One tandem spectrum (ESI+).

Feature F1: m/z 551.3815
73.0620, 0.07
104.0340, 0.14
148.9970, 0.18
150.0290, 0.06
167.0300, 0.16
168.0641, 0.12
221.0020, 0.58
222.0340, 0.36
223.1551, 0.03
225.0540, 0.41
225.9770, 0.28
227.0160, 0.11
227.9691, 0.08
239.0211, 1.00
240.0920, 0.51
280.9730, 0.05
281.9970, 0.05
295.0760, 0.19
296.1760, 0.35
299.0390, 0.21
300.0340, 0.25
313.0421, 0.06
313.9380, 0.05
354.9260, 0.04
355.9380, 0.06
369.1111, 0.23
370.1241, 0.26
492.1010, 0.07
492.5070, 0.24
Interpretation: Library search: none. No confident formula. tR 3394 s.

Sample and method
Species: Homo sapiens
Acquired on: Orbitrap Eclipse
This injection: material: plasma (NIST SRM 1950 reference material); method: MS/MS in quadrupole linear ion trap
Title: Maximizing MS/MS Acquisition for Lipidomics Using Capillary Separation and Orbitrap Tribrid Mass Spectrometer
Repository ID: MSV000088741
